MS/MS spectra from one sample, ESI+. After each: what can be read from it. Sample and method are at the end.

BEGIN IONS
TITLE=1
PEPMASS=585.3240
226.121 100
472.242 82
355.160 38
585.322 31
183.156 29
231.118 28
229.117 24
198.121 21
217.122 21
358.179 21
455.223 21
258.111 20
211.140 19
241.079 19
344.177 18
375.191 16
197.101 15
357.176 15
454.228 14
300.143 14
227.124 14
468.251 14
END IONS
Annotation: C26H45N6O9+; most likely C26H44N6O9 as [M+H]+. No structure assigned. A better scan would help confirm this. It comes off at 2.3 min.
Ranked candidates for C26H44N6O9 [M+H]+: CCC(C)C(N)C(=O)N1CCCC1C(=O)NC(CCC(N)=O)C(=O)NC(CCC(=O)O)C(=O)NC(C(=O)O)C(C)C (in silico) (6%); CC(C)CC(N)C(=O)N1CCCC1C(=O)NC(CCC(N)=O)C(=O)NC(CCC(=O)O)C(=O)NC(C(=O)O)C(C)C (in silico) (4%); something else (90%)
Assigned peaks: m/z 211.140 C6H19N4O4+; m/z 344.177 C10H26N5O8+; m/z 358.179 C12H28N3O9+; m/z 454.228 C20H32N5O7+; m/z 468.251 C21H34N5O7+; m/z 585.322 precursor

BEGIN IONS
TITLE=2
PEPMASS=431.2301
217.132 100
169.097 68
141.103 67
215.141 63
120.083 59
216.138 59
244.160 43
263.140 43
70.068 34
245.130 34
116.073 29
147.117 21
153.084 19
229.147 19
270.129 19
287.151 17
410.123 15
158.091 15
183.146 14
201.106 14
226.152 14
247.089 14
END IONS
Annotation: C22H31N4O5+; most likely C22H30N4O5 as [M+H]+. No structure assigned. Likely class: Polypeptides. A better scan would help confirm this. It comes off at 2.5 min.
Ranked candidates for C22H30N4O5 [M+H]+: CC(N)C(=O)N1CCCC1C(=O)NC(Cc1ccccc1)C(=O)N1CCCC1C(=O)O (in silico) (17%); something else (83%)
Assigned peaks: m/z 141.103 C7H13N2O+; m/z 147.117 C11H15+; m/z 158.091 C6H12N3O2+; m/z 169.097 C8H13N2O2+; m/z 216.138 C14H18NO+; m/z 229.147 C13H17N4+; m/z 270.129 C20H16N+

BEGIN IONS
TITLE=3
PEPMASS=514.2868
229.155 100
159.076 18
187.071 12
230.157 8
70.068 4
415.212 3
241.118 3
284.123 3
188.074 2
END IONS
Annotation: Best ion formula, uncertain: C23H40N5O8+. A better scan would help confirm this. It comes off at 2.4 min.
Assigned peaks: m/z 159.076 C6H11N2O3+; m/z 187.071 C7H11N2O4+; m/z 229.155 C11H21N2O3+

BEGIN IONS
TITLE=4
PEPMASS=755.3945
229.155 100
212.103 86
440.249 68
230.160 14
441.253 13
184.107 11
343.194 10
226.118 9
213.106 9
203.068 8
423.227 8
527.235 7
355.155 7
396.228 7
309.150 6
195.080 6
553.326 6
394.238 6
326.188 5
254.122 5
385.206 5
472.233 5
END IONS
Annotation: C33H55N8O12+; most likely C33H54N8O12 as [M+H]+. No structure assigned. It comes off at 2.6 min.
Assigned peaks: m/z 184.107 C8H14N3O2+; m/z 195.080 C14H11O+; m/z 212.103 C9H14N3O3+; m/z 226.118 C10H16N3O3+

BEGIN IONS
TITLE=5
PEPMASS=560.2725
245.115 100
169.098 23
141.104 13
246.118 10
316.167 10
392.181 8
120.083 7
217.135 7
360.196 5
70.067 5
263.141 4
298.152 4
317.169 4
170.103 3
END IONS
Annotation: Likely CC(N)C(=O)N1CCCC1C(=O)NC(Cc1ccccc1)C(=O)N1CCCC1C(=O)NC(CCC(=O)O)C(=O)O or a close isomer (C27H37N5O8, [M+H]+). Likely class: Polypeptides. It comes off at 2.4 min.
Ranked candidates for C27H37N5O8 [M+H]+: CC(N)C(=O)N1CCCC1C(=O)NC(Cc1ccccc1)C(=O)N1CCCC1C(=O)NC(CCC(=O)O)C(=O)O (77%); something else (23%)
Assigned peaks: m/z 141.104 C7H13N2O+; m/z 169.098 C8H13N2O2+; m/z 217.135 C13H17N2O+; m/z 360.196 C24H26NO2+

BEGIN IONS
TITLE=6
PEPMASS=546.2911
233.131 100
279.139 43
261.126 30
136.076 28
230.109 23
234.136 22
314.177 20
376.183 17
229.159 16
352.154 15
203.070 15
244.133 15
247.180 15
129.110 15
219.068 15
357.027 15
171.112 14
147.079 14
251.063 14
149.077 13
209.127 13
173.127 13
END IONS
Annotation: [M+H]+ of C27H39N5O7; a weak lead is CC(N)C(=O)NC(C(=O)N1CCCC1C(=O)NC(Cc1ccc(O)cc1)C(=O)N1CCCC1C(=O)O)C(C)C or something close to it. Likely class: Polypeptides. A better scan would help confirm this. It comes off at 2.4 min.
Ranked candidates for C27H39N5O7 [M+H]+: CC(N)C(=O)NC(C(=O)N1CCCC1C(=O)NC(Cc1ccc(O)cc1)C(=O)N1CCCC1C(=O)O)C(C)C (57%); something else (43%)
Assigned peaks: m/z 136.076 C8H10NO+; m/z 171.112 C8H15N2O2+; m/z 173.127 C8H17N2O2+; m/z 203.070 C12H11O3+; m/z 229.159 C16H21O+; m/z 244.133 C15H18NO2+; m/z 247.180 C15H23N2O+; m/z 279.139 C19H19O2+; m/z 314.177 C19H24NO3+

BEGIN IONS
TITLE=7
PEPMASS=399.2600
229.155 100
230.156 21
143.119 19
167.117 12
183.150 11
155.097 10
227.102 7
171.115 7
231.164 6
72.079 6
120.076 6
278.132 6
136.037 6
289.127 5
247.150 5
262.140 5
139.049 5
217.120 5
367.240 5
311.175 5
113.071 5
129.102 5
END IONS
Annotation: Best ion formula, uncertain: C19H35N4O5+. It comes off at 2.4 min.
Ranked candidates for C19H34N4O5 [M+H]+: CCC(C)C(NC(=O)C1CCCN1C(=O)C(NC(=O)C(C)N)C(C)C)C(=O)O (21%); something else (79%)
Assigned peaks: m/z 72.079 C4H10N+; m/z 113.071 C5H9N2O+; m/z 120.076 C3H10N3O2+; m/z 129.102 C6H13N2O+; m/z 139.049 C6H7N2O2+; m/z 143.119 C7H15N2O+; m/z 167.117 C9H15N2O+; m/z 171.115 C13H15+; m/z 183.150 C10H19N2O+; m/z 217.120 C9H17N2O4+; m/z 227.102 C10H15N2O4+; m/z 229.155 C11H21N2O3+; m/z 262.140 C10H20N3O5+

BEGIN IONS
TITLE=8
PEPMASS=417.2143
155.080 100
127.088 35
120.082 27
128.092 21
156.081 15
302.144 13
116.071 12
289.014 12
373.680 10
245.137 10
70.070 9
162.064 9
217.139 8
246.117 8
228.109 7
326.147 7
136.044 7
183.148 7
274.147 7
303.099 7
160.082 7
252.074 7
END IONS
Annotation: C21H29N4O5+; most likely C21H28N4O5 as [M+H]+. No structure assigned. A better scan would help confirm this. It comes off at 2.5 min.
Ranked candidates for C21H28N4O5 [M+H]+: NC(Cc1ccccc1)C(=O)N1CCCC1C(=O)NCC(=O)N1CCCC1C(=O)O (15%); NCC(=O)N1CCCC1C(=O)NC(Cc1ccccc1)C(=O)N1CCCC1C(=O)O (in silico) (3%); O=C(CNC(=O)C1CCCN1)NC(Cc1ccccc1)C(=O)N1CCCC1C(=O)O (in silico) (3%); something else (79%)
Assigned peaks: m/z 116.071 C5H10NO2+; m/z 120.082 C8H10N+; m/z 127.088 C6H11N2O+; m/z 155.080 C7H11N2O2+; m/z 183.148 C10H19N2O+; m/z 303.099 C15H15N2O5+; m/z 326.147 C18H20N3O3+

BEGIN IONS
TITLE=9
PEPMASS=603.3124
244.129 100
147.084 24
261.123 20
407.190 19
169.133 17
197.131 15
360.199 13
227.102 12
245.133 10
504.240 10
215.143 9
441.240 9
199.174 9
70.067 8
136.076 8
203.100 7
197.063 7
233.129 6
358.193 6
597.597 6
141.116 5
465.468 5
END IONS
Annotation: Best ion formula, uncertain: C29H43N6O8+. It comes off at 2.1 min.
Ranked candidates for C29H42N6O8 [M+H]+: CC(C)C(N)C(=O)N1CCCC1C(=O)NC(Cc1ccc(O)cc1)C(=O)N1CCCC1C(=O)NC(CCC(N)=O)C(=O)O (16%); CC(C)C(NC(=O)C1CCCN1)C(=O)NC(Cc1ccc(O)cc1)C(=O)NC(CCC(N)=O)C(=O)N1CCCC1C(=O)O (in silico) (10%); something else (74%)
Assigned peaks: m/z 136.076 C8H10NO+; m/z 169.133 C9H17N2O+; m/z 215.143 C15H19O+; m/z 233.129 C13H17N2O2+; m/z 244.129 C10H18N3O4+; m/z 261.123 C14H17N2O3+; m/z 358.193 C11H28N5O8+; m/z 504.240 C24H34N5O7+

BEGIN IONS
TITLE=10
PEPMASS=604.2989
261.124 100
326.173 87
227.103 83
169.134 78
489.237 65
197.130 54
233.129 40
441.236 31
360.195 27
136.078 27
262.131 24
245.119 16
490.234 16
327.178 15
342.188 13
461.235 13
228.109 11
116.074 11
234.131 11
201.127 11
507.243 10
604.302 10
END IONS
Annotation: [M+H]+ of C29H41N5O9; a weak lead is beta-casochemotide-1, CC(C)C(NC(=O)C1CCCN1C(=O)C(N)Cc1ccc(O)cc1)C(=O)NC(CCC(=O)O)C(=O)N1CCCC1C(=O)O or something close to it. Likely class: Polypeptides. A better scan would help confirm this. It comes off at 2.3 min.
Ranked candidates for C29H41N5O9 [M+H]+: beta-casochemotide-1, CC(C)C(NC(=O)C1CCCN1C(=O)C(N)Cc1ccc(O)cc1)C(=O)NC(CCC(=O)O)C(=O)N1CCCC1C(=O)O (37%); something else (63%)
Assigned peaks: m/z 169.134 C9H17N2O+; m/z 197.130 C10H17N2O2+; m/z 201.127 C14H17O+; m/z 227.103 C10H15N2O4+; m/z 233.129 C13H17N2O2+; m/z 261.124 C14H17N2O3+; m/z 461.235 C23H33N4O6+; m/z 489.237 C24H33N4O7+; m/z 507.243 C24H35N4O8+; m/z 604.302 precursor

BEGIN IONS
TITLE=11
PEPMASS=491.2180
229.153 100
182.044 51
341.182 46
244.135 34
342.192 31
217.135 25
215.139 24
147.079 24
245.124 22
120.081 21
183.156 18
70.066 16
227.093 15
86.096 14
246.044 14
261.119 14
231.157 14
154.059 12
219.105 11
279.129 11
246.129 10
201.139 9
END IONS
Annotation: C20H35N4O8S+; most likely C20H34N4O8S as [M+H]+. No structure assigned. Likely class: Polypeptides. A better scan would help confirm this. It comes off at 2.0 min.
Assigned peaks: m/z 70.066 C4H8N+; m/z 86.096 C5H12N+; m/z 120.081 C8H10N+; m/z 182.044 C8H8NO4+; m/z 201.139 C13H17N2+; m/z 215.139 C10H19N2O3+; m/z 219.105 C10H19O3S+; m/z 229.153 C11H21N2O3+; m/z 245.124 C9H17N4O4+; m/z 246.044 C9H12NO5S+

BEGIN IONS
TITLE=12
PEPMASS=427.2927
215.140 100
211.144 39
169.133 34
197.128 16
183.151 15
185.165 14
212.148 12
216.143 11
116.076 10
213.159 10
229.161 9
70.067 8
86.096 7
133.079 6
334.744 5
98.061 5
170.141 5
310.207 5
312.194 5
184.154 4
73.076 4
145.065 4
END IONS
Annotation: C21H39N4O5+; most likely C21H38N4O5 as [M+H]+. No structure assigned. Likely class: Polypeptides. It comes off at 2.5 min.
Ranked candidates for C21H38N4O5 [M+H]+: CC(C)CC(NC(=O)C(N)C(C)C)C(=O)N1CCCC1C(=O)NC(C(=O)O)C(C)C (23%); CCC(C)C(NC(=O)C(N)C(C)C)C(=O)N1CCCC1C(=O)NC(C(=O)O)C(C)C (in silico) (9%); something else (68%)
Assigned peaks: m/z 86.096 C5H12N+; m/z 98.061 C5H8NO+; m/z 169.133 C9H17N2O+; m/z 183.151 C10H19N2O+; m/z 185.165 C10H21N2O+; m/z 197.128 C10H17N2O2+; m/z 211.144 C11H19N2O2+; m/z 213.159 C11H21N2O2+; m/z 215.140 C10H19N2O3+; m/z 229.161 C16H21O+

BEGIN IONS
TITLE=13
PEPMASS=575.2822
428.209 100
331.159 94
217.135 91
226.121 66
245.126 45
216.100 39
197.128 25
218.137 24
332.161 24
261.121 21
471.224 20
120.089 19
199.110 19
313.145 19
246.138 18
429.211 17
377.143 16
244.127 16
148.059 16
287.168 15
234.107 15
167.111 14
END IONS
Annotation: [M+H]+ of C27H38N6O8; a weak lead is NC(=O)CCC(NC(=O)C1CCCN1C(=O)C1CCCN1C(=O)C(N)Cc1ccccc1)C(=O)NC(CO)C(=O)O or something close to it. A better scan would help confirm this. It comes off at 2.0 min.
Ranked candidates for C27H38N6O8 [M+H]+: NC(=O)CCC(NC(=O)C1CCCN1C(=O)C1CCCN1C(=O)C(N)Cc1ccccc1)C(=O)NC(CO)C(=O)O (64%); something else (36%)
Assigned peaks: m/z 197.128 C10H17N2O2+; m/z 199.110 C14H15O+; m/z 217.135 C13H17N2O+; m/z 226.121 C15H16NO+; m/z 234.107 C8H16N3O5+

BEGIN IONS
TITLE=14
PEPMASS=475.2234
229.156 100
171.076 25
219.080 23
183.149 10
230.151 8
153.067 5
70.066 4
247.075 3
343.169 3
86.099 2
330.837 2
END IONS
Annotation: The ion is C20H35N4O7S+. A better scan would help confirm this. It comes off at 2.5 min.
Assigned peaks: m/z 70.066 C4H8N+; m/z 153.067 C7H9N2O2+; m/z 171.076 C7H11N2O3+; m/z 183.149 C10H19N2O+; m/z 230.151 C10H20N3O3+

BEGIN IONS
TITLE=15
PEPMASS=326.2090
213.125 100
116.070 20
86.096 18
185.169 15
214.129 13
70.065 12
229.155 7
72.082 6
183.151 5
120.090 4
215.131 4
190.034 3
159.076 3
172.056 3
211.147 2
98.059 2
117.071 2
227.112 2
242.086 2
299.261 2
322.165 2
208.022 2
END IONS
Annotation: [M+H]+ of C16H27N3O4; a weak lead is Ile-Pro-Pro, CCC(C)C(N)C(=O)N1CCCC1C(=O)N1CCCC1C(=O)O or something close to it. Likely class: Polypeptides. It comes off at 2.1 min.
Ranked candidates for C16H27N3O4 [M+H]+: Ile-Pro-Pro, CCC(C)C(N)C(=O)N1CCCC1C(=O)N1CCCC1C(=O)O (32%); Leu-Pro-Pro, CC(C)CC(N)C(=O)N1CCCC1C(=O)N1CCCC1C(=O)O (26%); something else (42%)
Assigned peaks: m/z 70.065 C4H8N+; m/z 72.082 C4H10N+; m/z 86.096 C5H12N+; m/z 116.070 C5H10NO2+; m/z 183.151 C10H19N2O+; m/z 213.125 C10H17N2O3+; m/z 229.155 C11H21N2O3+

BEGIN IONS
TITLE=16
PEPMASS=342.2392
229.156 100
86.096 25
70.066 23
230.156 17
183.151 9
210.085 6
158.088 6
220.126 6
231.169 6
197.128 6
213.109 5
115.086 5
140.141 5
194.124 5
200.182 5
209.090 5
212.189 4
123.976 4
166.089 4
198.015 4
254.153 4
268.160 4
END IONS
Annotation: [M+H]+ of C17H31N3O4; a weak lead is diprotin A, CCC(C)C(N)C(=O)N1CCCC1C(=O)NC(C(=O)O)C(C)CC or something close to it. Likely class: Carboxylic acids and derivatives. It comes off at 2.4 min.
Ranked candidates for C17H31N3O4 [M+H]+: diprotin A, CCC(C)C(N)C(=O)N1CCCC1C(=O)NC(C(=O)O)C(C)CC (26%); Ile-Pro-Leu, CCC(C)C(N)C(=O)N1CCCC1C(=O)NC(CC(C)C)C(=O)O (4%); Leu-Pro-Ile, CCC(C)C(NC(=O)C1CCCN1C(=O)C(N)CC(C)C)C(=O)O (3%); something else (67%)
Assigned peaks: m/z 70.066 C4H8N+; m/z 86.096 C5H12N+; m/z 115.086 C5H11N2O+; m/z 183.151 C10H19N2O+; m/z 197.128 C10H17N2O2+; m/z 230.156 C15H20NO+; m/z 231.169 C11H23N2O3+; m/z 254.153 C12H20N3O3+

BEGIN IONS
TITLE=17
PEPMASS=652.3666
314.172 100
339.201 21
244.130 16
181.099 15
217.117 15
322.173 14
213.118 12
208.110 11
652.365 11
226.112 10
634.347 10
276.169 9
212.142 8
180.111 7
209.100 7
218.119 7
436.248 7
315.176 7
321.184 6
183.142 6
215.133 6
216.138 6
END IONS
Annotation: C30H50N7O9+; most likely C30H49N7O9 as [M+H]+. No structure assigned. Likely class: Polypeptides. A better scan would help confirm this. It comes off at 2.2 min.
Ranked candidates for C30H49N7O9 [M+H]+: CC(C)CC(NC(=O)C1CCCN1C(=O)C(N)CCC(N)=O)C(=O)N1CCCC1C(=O)N1CCCC1C(=O)NC(C(=O)O)C(C)O (in silico) (11%); something else (89%)
Assigned peaks: m/z 212.142 C15H18N+; m/z 213.118 C5H17N4O5+; m/z 216.138 C14H18NO+; m/z 226.112 C5H16N5O5+; m/z 652.365 precursor

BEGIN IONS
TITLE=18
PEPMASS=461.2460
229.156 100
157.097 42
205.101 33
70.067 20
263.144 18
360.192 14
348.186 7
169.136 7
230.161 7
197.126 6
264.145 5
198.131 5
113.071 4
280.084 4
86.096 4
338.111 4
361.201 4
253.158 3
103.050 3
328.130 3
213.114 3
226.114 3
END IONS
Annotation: C20H37N4O6S+; most likely C20H36N4O6S as [M+H]+. No structure assigned. Likely class: Carboxylic acids and derivatives. A better scan would help confirm this. It comes off at 2.5 min.
Ranked candidates for C20H36N4O6S [M+H]+: CCC(C)C(NC(=O)C1CCCN1C(=O)C(CCSC)NC(=O)C(N)C(C)O)C(=O)O (in silico) (10%); CSCCC(NC(=O)C(N)C(C)O)C(=O)N1CCCC1C(=O)NC(CC(C)C)C(=O)O (in silico) (5%); something else (85%)
Assigned peaks: m/z 70.067 C4H8N+; m/z 157.097 C7H13N2O2+; m/z 197.126 C5H17N4O4+; m/z 198.131 C11H20NS+; m/z 348.186 C16H30NO5S+

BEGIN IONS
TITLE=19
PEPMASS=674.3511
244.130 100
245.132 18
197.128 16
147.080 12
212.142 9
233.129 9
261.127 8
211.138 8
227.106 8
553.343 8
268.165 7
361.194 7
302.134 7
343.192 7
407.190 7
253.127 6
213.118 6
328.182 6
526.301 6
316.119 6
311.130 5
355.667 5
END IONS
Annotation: C30H49N7NaO9+; most likely C30H49N7O9 as [M+Na]+. No structure assigned. This ion alone may not settle the call. It comes off at 2.3 min.
Assigned peaks: m/z 213.118 C5H17N4O5+

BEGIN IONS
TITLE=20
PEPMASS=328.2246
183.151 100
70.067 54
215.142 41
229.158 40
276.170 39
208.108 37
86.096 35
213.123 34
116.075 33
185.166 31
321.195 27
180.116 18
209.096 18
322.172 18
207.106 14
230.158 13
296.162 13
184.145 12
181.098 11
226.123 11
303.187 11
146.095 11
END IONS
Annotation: Best ion formula, uncertain: C16H30N3O4+. It comes off at 2.2 min.
Ranked candidates for C16H29N3O4 [M+H]+: Ile-Pro-Val, CCC(C)C(N)C(=O)N1CCCC1C(=O)NC(C(=O)O)C(C)C (10%); CCC(C)C(NC(=O)C1CCCN1C(=O)C(N)C(C)C)C(=O)O (8%); Ile-Val-Pro, CCC(C)C(N)C(=O)NC(C(=O)N1CCCC1C(=O)O)C(C)C (6%); Val-Ile-Pro, CCC(C)C(NC(=O)C(N)C(C)C)C(=O)N1CCCC1C(=O)O (4%); Diprotin B, CC(C)CC(NC(=O)C1CCCN1C(=O)C(N)C(C)C)C(=O)O (4%); something else (68%)
Assigned peaks: m/z 70.067 C4H8N+; m/z 86.096 C5H12N+; m/z 146.095 C10H12N+; m/z 181.098 C9H13N2O2+; m/z 183.151 C10H19N2O+; m/z 184.145 C9H18N3O+; m/z 185.166 C10H21N2O+; m/z 213.123 C10H17N2O3+; m/z 276.170 C15H22N3O2+

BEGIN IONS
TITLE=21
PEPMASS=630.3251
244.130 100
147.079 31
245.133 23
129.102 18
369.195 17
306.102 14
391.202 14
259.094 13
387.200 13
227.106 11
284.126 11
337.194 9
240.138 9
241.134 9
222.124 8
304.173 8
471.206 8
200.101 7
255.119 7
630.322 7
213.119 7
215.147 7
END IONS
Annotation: C30H44N7O8+; most likely C30H43N7O8 as [M+H]+. No structure assigned. Likely class: Polypeptides. A better scan would help confirm this. It comes off at 2.3 min.
Ranked candidates for C30H43N7O8 [M+H]+: NCCCCC(NC(=O)C1CCC(=O)N1)C(=O)NC(Cc1ccccc1)C(=O)N1CCCC1C(=O)NC(CCC(N)=O)C(=O)O (in silico) (15%); something else (85%)
Assigned peaks: m/z 129.102 C6H13N2O+; m/z 213.119 C5H17N4O5+; m/z 222.124 C11H16N3O2+; m/z 240.138 C16H18NO+; m/z 241.134 C15H17N2O+; m/z 630.322 precursor

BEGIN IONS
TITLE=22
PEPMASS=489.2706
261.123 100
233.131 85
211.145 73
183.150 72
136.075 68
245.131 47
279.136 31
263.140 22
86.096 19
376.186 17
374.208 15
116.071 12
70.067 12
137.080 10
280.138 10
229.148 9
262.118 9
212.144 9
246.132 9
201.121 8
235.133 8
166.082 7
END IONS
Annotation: [M+H]+ of C25H36N4O6; a weak lead is CC(C)CC(N)C(=O)N1CCCC1C(=O)NC(Cc1ccc(O)cc1)C(=O)N1CCCC1C(=O)O or something close to it. Likely class: Polypeptides. It comes off at 2.5 min.
Ranked candidates for C25H36N4O6 [M+H]+: CC(C)CC(N)C(=O)N1CCCC1C(=O)NC(Cc1ccc(O)cc1)C(=O)N1CCCC1C(=O)O (38%); CCC(C)C(N)C(=O)N1CCCC1C(=O)NC(Cc1ccc(O)cc1)C(=O)N1CCCC1C(=O)O (in silico) (6%); something else (56%)
Assigned peaks: m/z 86.096 C5H12N+; m/z 116.071 C5H10NO2+; m/z 136.075 C8H10NO+; m/z 166.082 C4H12N3O4+; m/z 183.150 C10H19N2O+; m/z 201.121 C9H17N2O3+; m/z 211.145 C11H19N2O2+; m/z 212.144 C15H18N+; m/z 261.123 C14H17N2O3+; m/z 262.118 C13H16N3O3+; m/z 374.208 C20H28N3O4+; m/z 376.186 C19H26N3O5+

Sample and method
Organism: Pseudomonas aeruginosa
MS platform: microTOF LC
Run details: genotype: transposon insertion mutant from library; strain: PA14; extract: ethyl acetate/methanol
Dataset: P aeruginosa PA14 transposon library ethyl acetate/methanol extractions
Keywords: proteomics
